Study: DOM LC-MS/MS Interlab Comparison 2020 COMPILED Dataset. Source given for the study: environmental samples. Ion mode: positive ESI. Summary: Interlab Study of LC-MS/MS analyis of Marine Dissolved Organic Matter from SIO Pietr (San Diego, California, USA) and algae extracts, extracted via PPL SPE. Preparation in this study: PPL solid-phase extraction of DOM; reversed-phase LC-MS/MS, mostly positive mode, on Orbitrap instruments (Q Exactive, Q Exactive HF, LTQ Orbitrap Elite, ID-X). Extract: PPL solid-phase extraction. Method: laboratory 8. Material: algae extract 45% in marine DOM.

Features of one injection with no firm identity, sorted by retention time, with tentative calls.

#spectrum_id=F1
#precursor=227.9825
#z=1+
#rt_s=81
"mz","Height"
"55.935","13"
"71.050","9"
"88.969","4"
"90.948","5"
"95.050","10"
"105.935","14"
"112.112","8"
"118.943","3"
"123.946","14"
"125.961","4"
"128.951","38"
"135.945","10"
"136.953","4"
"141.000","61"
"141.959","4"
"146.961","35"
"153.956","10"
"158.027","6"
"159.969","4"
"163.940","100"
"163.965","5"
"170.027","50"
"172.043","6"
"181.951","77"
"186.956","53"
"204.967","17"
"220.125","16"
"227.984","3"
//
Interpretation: Reads as inorganic or metal-containing ion. (p = 0.80)

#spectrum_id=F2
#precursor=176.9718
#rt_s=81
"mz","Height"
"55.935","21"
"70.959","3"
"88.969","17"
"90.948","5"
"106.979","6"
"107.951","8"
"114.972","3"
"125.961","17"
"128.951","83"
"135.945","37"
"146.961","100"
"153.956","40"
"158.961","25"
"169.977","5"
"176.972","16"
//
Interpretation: Reads as inorganic or metal-containing ion. (p = 0.80)

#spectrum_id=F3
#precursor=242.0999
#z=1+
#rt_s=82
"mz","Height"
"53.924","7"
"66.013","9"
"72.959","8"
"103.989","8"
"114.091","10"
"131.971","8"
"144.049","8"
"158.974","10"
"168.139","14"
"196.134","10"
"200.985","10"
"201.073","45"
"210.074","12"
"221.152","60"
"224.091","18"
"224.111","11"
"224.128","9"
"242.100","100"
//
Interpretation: The ion is C9H17NNaO5+. Another ion of the same compound would help confirm this.

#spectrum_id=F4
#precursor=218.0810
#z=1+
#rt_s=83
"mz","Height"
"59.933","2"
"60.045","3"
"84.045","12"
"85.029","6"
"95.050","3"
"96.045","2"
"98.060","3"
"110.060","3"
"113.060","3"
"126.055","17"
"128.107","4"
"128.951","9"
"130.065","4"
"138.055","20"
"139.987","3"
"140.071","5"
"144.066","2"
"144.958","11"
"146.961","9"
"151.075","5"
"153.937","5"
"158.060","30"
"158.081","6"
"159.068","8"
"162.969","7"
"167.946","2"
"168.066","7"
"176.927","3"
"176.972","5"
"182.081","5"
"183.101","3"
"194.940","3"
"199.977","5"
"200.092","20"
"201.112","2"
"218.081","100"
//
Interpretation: Ion C12H12NO3+, likely [M+H]+ of C12H11NO3; structure open. (p = 0.79).
Peaks:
  60.045 C2H6NO+
  84.045 C4H6NO+
  85.029 C4H5O2+
  95.050 C6H7O+
  96.045 C5H6NO+
  98.060 C5H8NO+
  110.060 C6H8NO+
  113.060 C6H9O2+
  126.055 C6H8NO2+
  130.065 C9H8N+
  138.055 C7H8NO2+
  151.075 C9H11O2+
  158.060 C10H8NO+
  159.068 C10H9NO+•
  168.066 C8H10NO3+
  218.081 C12H12NO3+ precursor

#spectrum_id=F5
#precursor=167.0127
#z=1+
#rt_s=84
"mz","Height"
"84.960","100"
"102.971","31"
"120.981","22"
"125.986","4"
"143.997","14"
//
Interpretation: Reads as inorganic or metal-containing ion. (p = 0.80)

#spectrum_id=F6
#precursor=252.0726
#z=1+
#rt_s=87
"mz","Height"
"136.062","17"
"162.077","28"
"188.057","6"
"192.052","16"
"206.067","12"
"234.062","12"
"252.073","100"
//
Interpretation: Likely 2-(9H-purin-6-ylamino)butanedioic acid, O=C(O)CC(Nc1ncnc2[nH]cnc12)C(=O)O (C9H9N5O4, [M+H]+). Class: Carboxylic acids and derivatives. (p = 0.71).
Peaks:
  136.062 C5H6N5+ protonated adenine
  162.077 C7H8N5+
  188.057 C8H6N5O+
  192.052 C7H6N5O2+ from *C(Nc1ncnc2[nH]cnc12)C(=O)O
  206.067 C8H8N5O2+
  234.062 C9H8N5O3+
  252.073 C9H10N5O4+ precursor
Candidates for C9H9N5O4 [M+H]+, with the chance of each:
  2-(9H-purin-6-ylamino)butanedioic acid, O=C(O)CC(Nc1ncnc2[nH]cnc12)C(=O)O 71%
  not listed 29%

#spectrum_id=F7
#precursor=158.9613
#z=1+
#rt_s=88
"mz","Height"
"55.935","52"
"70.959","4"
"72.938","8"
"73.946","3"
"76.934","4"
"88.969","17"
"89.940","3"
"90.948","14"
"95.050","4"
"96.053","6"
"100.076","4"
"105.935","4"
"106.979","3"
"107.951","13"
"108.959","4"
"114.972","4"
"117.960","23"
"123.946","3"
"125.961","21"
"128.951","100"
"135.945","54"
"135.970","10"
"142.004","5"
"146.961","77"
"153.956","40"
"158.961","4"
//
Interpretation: Reads as inorganic or metal-containing ion. (p = 0.80)

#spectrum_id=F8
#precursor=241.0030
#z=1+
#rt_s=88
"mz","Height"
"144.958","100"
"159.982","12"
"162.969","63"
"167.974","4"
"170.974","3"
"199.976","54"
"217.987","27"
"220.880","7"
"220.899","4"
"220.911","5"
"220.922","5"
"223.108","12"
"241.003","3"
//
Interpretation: Reads as inorganic or metal-containing ion. (p = 0.80)

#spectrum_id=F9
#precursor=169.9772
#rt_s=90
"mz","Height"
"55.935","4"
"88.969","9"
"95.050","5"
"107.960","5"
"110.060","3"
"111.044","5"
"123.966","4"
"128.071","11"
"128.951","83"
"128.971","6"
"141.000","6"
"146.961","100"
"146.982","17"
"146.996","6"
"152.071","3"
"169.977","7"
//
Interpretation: Reads as inorganic or metal-containing ion. (p = 0.80)

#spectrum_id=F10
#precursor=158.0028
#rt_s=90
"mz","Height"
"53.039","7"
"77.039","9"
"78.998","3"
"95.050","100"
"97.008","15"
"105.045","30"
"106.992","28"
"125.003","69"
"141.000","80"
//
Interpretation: Unassigned.

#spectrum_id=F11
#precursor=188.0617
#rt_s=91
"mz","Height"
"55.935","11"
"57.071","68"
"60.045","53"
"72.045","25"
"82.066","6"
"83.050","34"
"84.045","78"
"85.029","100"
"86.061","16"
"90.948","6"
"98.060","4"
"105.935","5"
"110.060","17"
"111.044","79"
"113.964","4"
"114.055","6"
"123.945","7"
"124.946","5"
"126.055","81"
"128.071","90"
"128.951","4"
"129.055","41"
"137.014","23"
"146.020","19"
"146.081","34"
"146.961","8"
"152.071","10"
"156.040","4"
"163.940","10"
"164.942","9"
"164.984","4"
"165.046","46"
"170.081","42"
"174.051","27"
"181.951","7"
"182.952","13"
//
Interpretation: Fragments with one fitting formula: 128.071 C6H10NO2+, 126.055 C6H8NO2+, 114.055 C5H8NO2+, 111.044 C6H7O2+, 110.060 C6H8NO+.

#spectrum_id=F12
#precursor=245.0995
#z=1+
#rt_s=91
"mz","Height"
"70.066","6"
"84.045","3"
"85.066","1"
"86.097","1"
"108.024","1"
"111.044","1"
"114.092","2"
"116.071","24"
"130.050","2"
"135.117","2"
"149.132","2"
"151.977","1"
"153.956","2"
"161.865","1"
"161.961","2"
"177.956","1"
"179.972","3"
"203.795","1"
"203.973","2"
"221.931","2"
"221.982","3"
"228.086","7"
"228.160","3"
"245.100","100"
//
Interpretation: Fragments with one fitting formula: 116.071 C5H10NO2+, 114.092 C6H12NO+, 84.045 C4H6NO+, 70.066 C4H8N+. Often a marker: 70.066 (proline immonium); isomers are possible.

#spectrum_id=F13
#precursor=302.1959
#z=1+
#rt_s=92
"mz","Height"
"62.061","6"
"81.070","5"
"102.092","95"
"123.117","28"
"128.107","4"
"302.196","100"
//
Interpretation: [M+H]+ of C15H27NO5; best candidate, uncertain: CC1(C)CC(OC(=O)CCC(=O)O)CC(C)(C)N1CCO. (p = 0.65).
Peaks:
  62.061 C2H8NO+
  81.070 C6H9+
  102.092 C5H12NO+
  123.117 C9H15+
  128.107 C7H14NO+
  302.196 C15H28NO5+ precursor
Candidates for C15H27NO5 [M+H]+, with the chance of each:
  CC1(C)CC(OC(=O)CCC(=O)O)CC(C)(C)N1CCO 65%
  CC1(C)CC(O)CC(C)(C)N1CCOC(=O)CCC(=O)O 5%
  CCON1C(C)(C)CC(OC(=O)CCC(=O)O)CC1(C)C 4%
  CC(O)N1C(C)(C)CC(OC(=O)CCC(=O)O)CC1(C)C 3%
  not listed 23%

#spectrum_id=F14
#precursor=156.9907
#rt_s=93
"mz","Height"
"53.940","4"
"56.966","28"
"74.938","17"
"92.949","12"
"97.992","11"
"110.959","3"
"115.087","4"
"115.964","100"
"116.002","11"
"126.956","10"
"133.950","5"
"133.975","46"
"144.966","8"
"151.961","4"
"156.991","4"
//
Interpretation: Reads as inorganic or metal-containing ion. (p = 0.80)

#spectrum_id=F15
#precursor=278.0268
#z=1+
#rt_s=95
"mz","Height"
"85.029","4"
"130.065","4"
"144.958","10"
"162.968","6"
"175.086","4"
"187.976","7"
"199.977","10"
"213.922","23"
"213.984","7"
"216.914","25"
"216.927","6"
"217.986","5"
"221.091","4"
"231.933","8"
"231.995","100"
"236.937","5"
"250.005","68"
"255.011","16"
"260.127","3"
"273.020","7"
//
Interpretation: Reads as metal adduct ion. (p = 0.59)

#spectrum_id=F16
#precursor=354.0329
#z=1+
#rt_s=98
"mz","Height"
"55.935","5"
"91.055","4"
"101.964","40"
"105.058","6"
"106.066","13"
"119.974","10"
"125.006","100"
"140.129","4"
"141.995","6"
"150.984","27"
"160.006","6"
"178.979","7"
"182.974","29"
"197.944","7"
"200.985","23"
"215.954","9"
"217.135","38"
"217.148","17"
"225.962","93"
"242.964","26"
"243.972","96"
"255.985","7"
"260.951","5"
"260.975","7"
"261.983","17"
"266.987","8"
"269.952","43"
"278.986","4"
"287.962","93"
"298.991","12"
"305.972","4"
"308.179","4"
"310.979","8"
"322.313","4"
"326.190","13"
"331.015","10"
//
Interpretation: Reads as inorganic or metal-containing ion. (p = 0.80)
